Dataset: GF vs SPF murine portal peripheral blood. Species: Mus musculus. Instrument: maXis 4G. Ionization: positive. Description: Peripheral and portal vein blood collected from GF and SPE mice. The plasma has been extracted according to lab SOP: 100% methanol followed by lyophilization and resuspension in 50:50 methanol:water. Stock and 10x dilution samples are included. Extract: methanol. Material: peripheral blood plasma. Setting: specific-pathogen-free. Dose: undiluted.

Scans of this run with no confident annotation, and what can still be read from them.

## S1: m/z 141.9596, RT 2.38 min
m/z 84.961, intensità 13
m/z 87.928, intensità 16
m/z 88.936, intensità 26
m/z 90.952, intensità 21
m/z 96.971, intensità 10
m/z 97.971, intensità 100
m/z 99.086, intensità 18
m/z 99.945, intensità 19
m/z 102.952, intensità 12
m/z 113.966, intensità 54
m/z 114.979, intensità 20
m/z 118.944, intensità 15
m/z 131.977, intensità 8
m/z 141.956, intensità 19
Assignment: Likely inorganic or metal-containing ion. (p = 0.80)

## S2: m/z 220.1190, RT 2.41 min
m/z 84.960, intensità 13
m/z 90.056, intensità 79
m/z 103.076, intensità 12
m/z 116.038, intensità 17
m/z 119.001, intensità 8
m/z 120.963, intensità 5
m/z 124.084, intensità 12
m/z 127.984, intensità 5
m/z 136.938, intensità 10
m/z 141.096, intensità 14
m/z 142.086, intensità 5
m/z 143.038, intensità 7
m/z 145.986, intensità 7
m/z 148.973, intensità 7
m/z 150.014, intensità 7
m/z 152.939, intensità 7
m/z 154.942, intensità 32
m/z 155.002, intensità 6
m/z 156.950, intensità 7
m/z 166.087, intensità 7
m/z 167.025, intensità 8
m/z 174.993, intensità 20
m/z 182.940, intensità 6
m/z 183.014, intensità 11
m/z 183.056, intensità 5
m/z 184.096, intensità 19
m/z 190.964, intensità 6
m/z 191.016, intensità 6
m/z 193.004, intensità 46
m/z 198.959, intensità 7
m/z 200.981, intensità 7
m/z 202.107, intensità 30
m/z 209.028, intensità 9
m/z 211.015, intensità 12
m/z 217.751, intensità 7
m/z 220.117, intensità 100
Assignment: Low-mass fragments fit 103.076 C5H11O2+, 90.056 C3H8NO2+.

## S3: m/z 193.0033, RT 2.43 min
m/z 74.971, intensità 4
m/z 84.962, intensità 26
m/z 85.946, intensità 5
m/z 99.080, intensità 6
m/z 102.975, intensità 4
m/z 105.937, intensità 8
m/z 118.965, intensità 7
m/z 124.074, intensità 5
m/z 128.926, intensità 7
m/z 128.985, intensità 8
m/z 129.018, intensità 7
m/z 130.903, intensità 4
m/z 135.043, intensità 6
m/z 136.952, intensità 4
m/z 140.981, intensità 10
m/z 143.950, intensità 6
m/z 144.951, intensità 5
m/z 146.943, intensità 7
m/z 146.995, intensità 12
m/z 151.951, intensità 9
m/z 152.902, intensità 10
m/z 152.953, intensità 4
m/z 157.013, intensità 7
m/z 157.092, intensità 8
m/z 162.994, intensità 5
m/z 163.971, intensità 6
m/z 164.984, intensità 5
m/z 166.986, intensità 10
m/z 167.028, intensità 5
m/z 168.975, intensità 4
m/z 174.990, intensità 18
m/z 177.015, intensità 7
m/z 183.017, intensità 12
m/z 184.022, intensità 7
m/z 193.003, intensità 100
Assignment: Likely inorganic or metal-containing ion. (p = 0.65)

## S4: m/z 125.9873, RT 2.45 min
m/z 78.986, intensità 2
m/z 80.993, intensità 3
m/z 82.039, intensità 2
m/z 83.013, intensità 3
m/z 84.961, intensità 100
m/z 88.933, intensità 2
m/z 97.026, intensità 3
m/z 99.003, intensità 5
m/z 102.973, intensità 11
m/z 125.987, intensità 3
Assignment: Likely magnesium adduct ion: MgC3H4NOS+. (p = 0.61)

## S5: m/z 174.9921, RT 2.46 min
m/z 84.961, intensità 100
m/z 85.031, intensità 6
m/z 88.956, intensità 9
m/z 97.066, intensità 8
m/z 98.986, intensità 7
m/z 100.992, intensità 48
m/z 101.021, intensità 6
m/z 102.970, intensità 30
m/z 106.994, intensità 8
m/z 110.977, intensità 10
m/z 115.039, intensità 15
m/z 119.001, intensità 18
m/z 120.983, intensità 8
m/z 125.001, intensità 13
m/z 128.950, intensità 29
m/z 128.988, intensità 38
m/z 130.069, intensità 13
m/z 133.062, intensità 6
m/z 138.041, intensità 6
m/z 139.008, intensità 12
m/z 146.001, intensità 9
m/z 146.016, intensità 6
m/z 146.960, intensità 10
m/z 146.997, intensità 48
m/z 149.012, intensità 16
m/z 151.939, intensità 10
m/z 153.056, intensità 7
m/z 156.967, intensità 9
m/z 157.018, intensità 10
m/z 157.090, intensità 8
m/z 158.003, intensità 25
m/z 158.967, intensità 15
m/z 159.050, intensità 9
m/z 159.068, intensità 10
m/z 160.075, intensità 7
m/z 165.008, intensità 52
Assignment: Likely calcium adduct ion: CaC4H7O5+. This scan alone may not settle the call. (p = 0.79)

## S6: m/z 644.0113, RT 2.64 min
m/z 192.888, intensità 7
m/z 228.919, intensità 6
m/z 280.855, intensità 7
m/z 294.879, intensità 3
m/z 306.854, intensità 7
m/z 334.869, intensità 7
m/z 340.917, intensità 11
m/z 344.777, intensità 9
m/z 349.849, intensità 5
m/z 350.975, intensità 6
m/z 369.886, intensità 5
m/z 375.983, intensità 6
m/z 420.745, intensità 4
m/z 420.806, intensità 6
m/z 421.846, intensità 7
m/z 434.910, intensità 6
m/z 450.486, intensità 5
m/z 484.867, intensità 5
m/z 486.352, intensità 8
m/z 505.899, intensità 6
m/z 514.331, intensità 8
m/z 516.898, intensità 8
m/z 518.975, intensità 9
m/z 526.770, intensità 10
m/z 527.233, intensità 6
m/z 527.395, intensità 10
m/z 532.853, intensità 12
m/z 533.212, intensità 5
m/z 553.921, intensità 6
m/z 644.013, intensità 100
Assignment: Likely inorganic or metal-containing ion. (p = 0.65)

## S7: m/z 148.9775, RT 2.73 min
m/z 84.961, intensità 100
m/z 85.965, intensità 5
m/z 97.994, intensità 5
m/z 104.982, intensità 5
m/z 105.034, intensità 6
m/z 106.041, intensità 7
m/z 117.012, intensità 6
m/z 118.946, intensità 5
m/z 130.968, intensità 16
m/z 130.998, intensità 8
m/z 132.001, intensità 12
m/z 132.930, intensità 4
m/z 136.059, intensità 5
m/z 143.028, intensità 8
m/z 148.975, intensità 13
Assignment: Likely inorganic or metal-containing ion. (p = 0.80)

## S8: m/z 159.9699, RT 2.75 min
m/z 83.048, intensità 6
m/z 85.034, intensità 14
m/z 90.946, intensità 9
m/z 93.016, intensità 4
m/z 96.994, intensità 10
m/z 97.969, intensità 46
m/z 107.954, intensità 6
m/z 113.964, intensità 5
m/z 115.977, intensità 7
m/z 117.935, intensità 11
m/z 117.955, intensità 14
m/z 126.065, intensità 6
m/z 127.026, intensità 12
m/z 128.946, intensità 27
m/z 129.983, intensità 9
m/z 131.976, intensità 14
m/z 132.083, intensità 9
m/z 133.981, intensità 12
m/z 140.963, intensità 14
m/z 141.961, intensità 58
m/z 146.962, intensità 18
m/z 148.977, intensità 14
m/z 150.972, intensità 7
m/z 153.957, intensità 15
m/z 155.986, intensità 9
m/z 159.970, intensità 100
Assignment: Likely inorganic or metal-containing ion. (p = 0.65)

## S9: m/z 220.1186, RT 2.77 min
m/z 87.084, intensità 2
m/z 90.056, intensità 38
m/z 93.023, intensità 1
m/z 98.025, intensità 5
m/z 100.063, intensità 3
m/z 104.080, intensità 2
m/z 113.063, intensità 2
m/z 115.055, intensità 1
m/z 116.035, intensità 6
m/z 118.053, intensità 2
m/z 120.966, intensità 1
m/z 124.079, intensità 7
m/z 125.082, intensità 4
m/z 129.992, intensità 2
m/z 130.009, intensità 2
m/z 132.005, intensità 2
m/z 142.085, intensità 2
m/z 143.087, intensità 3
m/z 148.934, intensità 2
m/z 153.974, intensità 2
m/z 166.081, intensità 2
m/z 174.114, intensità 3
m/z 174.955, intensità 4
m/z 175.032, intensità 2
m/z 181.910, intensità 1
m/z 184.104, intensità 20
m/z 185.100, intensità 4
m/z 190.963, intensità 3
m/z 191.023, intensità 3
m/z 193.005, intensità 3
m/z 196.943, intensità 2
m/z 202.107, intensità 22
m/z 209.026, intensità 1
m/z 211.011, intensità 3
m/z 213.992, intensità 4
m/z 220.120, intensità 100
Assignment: The ion is C9H18NO5+. This scan alone may not settle the call.

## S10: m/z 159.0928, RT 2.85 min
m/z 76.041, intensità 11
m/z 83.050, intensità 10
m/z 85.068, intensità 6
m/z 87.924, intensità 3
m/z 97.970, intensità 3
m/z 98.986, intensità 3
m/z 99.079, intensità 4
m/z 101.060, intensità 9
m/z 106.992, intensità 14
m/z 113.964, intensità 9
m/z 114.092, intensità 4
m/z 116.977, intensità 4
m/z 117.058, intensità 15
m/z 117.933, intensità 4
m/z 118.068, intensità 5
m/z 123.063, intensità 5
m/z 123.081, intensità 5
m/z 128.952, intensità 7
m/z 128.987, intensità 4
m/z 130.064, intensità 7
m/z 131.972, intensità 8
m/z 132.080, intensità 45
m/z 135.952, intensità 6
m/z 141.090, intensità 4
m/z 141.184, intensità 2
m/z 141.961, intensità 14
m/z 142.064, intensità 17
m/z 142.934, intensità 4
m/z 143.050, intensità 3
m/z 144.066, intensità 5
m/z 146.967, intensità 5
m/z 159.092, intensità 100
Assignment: Unassigned.

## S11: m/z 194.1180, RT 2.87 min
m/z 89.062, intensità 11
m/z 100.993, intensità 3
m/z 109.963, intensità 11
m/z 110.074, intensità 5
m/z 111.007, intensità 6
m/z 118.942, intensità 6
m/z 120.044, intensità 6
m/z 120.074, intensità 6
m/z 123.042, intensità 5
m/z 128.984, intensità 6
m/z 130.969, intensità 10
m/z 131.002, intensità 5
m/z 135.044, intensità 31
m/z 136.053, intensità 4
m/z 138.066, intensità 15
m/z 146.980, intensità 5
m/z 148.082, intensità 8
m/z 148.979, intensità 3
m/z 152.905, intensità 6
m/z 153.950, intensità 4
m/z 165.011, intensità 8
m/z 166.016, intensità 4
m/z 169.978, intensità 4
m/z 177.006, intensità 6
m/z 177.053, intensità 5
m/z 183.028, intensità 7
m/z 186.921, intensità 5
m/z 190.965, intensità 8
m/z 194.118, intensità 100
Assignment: Best ion formula, uncertain: C11H16NO2+.

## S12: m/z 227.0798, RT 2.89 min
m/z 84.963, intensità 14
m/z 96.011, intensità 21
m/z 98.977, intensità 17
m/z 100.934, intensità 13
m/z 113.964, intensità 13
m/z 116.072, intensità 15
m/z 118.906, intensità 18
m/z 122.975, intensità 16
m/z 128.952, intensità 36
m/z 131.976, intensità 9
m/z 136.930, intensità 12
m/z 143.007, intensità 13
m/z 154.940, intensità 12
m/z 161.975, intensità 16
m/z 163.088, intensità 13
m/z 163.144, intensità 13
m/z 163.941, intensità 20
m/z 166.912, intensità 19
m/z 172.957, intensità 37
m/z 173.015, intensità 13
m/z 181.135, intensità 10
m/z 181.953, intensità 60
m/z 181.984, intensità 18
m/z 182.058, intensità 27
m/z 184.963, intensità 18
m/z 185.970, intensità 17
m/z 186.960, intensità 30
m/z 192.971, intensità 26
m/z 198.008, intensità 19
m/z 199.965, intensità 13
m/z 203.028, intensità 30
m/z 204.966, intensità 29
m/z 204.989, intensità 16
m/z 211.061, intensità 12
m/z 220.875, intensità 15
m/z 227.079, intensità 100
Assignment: Best ion formula, uncertain: C11H12N2NaO2+. This ion alone may not settle the call. Much of the strong signal is not assigned to this ion.

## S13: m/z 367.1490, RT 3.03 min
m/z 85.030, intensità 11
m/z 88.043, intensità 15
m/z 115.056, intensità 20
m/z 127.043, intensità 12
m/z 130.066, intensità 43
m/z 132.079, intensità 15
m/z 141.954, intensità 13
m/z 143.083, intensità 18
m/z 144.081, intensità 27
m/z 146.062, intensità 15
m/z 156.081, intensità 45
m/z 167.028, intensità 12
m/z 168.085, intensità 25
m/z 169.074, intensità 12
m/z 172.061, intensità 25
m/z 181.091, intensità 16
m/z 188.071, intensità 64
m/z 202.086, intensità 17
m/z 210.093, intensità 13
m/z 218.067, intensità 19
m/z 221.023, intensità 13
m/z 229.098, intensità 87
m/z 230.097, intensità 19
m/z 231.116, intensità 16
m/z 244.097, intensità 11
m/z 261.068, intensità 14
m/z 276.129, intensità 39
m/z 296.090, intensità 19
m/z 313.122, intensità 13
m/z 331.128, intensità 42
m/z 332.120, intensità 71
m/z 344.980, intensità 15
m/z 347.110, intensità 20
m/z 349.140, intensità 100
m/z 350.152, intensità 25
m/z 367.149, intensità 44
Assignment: Likely 1-beta-D-Glucopyranosyl-L-tryptophan, NC(Cc1cn(C2OC(CO)C(O)C(O)C2O)c2ccccc12)C(=O)O or a close isomer (C17H22N2O7, [M+H]+). (p = 0.79).
Peak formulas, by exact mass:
115.056: C9H7+
127.043: C9H5N+•
130.066: C9H8N+
143.083: C6H11N2O2+
144.081: C10H10N+
146.062: C9H8NO+
156.081: C11H10N+
169.074: C8H11NO3+•
172.061: C7H10NO4+
188.071: C11H10NO2+
210.093: C14H12NO+
218.067: C8H12NO6+
229.098: C13H13N2O2+
296.090: C14H16O7+•
349.140: C17H21N2O6+ (H2O lost)
367.149: C17H23N2O7+ precursor
Chance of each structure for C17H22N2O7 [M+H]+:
Tryptophan 2-C-mannoside, NC(Cc1c(C2OC(CO)C(O)C(O)C2O)[nH]c2ccccc12)C(=O)O: 30%
1-beta-D-Glucopyranosyl-L-tryptophan, NC(Cc1cn(C2OC(CO)C(O)C(O)C2O)c2ccccc12)C(=O)O: 22%
O=C(O)C1Cc2c([nH]c3ccccc23)C(C(O)C(O)C(O)C(O)CO)N1: 3%
not listed: 45%

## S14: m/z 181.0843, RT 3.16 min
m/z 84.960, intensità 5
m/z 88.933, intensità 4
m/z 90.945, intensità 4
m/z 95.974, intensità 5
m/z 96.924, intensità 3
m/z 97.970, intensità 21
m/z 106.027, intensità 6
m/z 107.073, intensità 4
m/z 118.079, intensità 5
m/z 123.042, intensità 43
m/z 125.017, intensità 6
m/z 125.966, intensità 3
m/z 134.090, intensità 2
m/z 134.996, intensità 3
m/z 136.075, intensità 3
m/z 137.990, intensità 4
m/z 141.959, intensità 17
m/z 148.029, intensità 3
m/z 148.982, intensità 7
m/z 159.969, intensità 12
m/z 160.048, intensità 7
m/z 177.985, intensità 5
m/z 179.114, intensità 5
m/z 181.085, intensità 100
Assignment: Likely inorganic or metal-containing ion. This scan alone may not settle the call. (p = 0.76)

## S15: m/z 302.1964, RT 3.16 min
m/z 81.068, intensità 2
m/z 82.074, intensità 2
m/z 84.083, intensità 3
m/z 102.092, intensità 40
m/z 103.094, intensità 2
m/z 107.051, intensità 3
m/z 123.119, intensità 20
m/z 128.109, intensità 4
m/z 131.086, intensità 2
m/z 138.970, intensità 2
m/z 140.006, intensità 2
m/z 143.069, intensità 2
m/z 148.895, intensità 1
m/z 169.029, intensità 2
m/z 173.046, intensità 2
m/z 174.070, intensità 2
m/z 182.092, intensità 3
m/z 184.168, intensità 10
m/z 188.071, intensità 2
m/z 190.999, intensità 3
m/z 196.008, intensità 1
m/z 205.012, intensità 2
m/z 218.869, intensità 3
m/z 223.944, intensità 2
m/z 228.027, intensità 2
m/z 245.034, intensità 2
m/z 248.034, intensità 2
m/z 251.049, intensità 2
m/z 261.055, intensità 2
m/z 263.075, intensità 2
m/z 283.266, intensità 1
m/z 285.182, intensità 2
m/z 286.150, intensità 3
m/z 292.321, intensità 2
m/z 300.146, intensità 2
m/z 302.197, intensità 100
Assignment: Best ion formula, uncertain: C15H28NO5+. (p = 0.84).
Peak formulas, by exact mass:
102.092: C5H12NO+
131.086: C10H11+
173.046: C7H9O5+
302.197: C15H28NO5+ precursor
Chance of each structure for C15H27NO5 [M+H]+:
CC1(C)CC(OC(=O)CCC(=O)O)CC(C)(C)N1CCO: 32%
CCON1C(C)(C)CC(OC(=O)CCC(=O)O)CC1(C)C: 12%
not listed: 56%
